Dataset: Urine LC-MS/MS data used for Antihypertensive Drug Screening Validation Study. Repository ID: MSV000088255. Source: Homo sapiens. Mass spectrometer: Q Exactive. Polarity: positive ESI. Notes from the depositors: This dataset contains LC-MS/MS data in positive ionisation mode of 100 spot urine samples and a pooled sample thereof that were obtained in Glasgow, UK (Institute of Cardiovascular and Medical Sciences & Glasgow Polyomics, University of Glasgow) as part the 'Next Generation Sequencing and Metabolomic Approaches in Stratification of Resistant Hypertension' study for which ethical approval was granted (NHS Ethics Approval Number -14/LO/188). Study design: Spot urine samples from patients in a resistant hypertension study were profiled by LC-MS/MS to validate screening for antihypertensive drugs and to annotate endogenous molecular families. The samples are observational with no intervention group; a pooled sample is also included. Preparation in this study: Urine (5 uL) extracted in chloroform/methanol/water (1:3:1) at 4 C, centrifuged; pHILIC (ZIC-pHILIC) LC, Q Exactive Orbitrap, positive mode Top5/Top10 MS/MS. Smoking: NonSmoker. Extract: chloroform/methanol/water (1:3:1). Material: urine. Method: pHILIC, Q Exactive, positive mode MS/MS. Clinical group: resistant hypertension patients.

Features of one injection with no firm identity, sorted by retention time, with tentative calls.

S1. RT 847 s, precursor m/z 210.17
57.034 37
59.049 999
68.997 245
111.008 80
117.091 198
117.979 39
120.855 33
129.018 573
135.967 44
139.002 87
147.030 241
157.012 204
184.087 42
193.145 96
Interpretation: No annotation.

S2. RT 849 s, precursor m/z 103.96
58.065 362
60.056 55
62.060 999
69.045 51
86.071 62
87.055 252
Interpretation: Unknown.

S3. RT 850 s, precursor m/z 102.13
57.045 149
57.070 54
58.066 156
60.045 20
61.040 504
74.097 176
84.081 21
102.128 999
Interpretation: Low-mass fragments fit 58.066 C3H8N+.

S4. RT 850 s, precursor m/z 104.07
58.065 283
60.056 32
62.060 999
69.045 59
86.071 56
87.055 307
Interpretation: Low-mass fragments fit 62.060 C2H8NO+, 58.065 C3H8N+.

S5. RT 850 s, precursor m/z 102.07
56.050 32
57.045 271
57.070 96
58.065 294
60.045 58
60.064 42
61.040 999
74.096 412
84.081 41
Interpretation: No annotation.

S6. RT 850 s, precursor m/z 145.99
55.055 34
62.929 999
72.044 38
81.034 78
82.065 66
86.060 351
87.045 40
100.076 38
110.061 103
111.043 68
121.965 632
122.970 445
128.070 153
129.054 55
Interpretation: Reads as inorganic or metal-containing ion. This scan alone may not settle the call. (p = 0.78)

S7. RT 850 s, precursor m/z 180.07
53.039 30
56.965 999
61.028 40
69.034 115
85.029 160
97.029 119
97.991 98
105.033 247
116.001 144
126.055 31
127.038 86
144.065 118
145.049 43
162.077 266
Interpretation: Not annotated.

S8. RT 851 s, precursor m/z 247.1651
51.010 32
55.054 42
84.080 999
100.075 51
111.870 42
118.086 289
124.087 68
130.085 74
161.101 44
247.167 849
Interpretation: Low-mass fragments fit 124.087 C6H10N3+, 118.086 C5H12NO2+, 100.075 C5H10NO+, 84.080 C5H10N+. Commonly read as 84.080 (lysine or pipecolate immonium), though other structures fit.

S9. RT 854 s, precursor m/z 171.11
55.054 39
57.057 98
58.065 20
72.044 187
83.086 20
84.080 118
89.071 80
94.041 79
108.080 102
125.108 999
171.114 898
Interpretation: Low-mass fragments fit 89.071 C3H9N2O+.

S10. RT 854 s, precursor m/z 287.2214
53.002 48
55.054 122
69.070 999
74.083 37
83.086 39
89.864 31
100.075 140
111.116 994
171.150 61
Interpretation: Low-mass fragments fit 111.116 C8H15+, 69.070 C5H9+, 55.054 C4H7+.

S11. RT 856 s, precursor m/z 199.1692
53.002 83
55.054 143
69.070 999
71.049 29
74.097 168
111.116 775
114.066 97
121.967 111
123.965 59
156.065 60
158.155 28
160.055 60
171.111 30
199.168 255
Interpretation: Low-mass fragments fit 111.116 C8H15+, 69.070 C5H9+, 55.054 C4H7+.

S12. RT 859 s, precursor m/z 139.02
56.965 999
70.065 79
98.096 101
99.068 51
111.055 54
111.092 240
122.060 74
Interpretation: Not annotated.

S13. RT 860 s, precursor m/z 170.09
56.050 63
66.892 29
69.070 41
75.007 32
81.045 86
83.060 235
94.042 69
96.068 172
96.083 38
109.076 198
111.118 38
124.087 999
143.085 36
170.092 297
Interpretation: Low-mass fragments fit 56.050 C3H6N+.

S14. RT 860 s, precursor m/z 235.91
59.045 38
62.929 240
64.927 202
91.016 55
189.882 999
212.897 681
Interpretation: Reads as inorganic or metal-containing ion. (p = 0.80)

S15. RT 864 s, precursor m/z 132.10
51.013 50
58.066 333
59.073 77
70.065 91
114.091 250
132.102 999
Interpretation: Low-mass fragments fit 114.091 C6H12NO+, 70.065 C4H8N+, 58.066 C3H8N+. Commonly read as 70.065 (proline immonium), though other structures fit.

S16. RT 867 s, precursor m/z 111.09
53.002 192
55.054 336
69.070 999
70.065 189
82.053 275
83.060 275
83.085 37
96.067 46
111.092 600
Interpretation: Low-mass fragments fit 83.060 C4H7N2+, 70.065 C4H8N+, 69.070 C5H9+, 55.054 C4H7+. Commonly read as 70.065 (proline immonium), though other structures fit.

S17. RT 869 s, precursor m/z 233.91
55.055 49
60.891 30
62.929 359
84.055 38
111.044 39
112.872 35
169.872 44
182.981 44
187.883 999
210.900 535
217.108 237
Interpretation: Reads as inorganic or metal-containing ion. (p = 0.80)

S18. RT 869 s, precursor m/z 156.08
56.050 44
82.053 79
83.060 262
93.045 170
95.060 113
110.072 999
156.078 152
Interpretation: No confident match or formula.

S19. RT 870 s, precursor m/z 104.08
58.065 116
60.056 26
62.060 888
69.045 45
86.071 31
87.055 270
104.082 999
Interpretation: Low-mass fragments fit 87.055 C3H7N2O+, 58.065 C3H8N+.

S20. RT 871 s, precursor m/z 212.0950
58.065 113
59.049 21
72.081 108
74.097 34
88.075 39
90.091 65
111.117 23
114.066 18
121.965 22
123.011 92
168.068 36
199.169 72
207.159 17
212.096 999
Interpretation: Low-mass fragments fit 90.091 C4H12NO+, 88.075 C4H10NO+, 74.097 C4H12N+, 72.081 C4H10N+, 59.049 C3H7O+, 58.065 C3H8N+.

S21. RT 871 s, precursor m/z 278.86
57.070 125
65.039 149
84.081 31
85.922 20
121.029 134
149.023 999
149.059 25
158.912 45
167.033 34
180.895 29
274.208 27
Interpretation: Low-mass fragments fit 65.039 C5H5+, 57.070 C4H9+.

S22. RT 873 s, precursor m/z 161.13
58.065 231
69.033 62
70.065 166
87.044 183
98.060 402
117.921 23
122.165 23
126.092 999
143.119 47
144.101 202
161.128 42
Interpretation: Low-mass fragments fit 87.044 C4H7O2+, 70.065 C4H8N+, 58.065 C3H8N+. Commonly read as 70.065 (proline immonium), though other structures fit.

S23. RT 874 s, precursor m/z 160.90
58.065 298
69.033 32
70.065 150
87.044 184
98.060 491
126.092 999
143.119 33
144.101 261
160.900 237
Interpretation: No annotation.

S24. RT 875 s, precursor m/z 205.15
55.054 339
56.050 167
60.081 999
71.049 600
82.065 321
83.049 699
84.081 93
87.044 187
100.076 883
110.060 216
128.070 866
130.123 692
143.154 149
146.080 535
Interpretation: Low-mass fragments fit 143.154 C8H19N2+, 84.081 C5H10N+, 60.081 C3H10N+, 56.050 C3H6N+.

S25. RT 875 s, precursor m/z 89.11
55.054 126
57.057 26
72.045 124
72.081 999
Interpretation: Unassigned.

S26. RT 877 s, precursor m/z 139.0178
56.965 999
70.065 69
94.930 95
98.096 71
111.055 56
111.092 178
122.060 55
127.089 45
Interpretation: Reads as inorganic or metal-containing ion. (p = 0.80)

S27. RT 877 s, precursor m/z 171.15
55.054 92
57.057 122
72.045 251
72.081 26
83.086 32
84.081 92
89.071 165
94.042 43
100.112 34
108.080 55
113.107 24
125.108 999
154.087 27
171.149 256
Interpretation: Low-mass fragments fit 125.108 C7H13N2+, 89.071 C3H9N2O+, 84.081 C5H10N+, 72.045 C3H6NO+, 55.054 C4H7+.

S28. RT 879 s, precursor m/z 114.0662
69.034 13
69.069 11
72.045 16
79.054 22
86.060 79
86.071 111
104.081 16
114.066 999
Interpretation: Low-mass fragments fit 86.071 C3H8N3+, 86.060 C4H8NO+, 72.045 C3H6NO+, 69.069 C5H9+, 69.034 C4H5O+.

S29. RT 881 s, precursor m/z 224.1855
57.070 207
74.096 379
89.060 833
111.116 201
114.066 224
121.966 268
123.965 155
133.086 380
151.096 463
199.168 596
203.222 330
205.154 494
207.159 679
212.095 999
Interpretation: Low-mass fragments fit 74.096 C4H12N+.
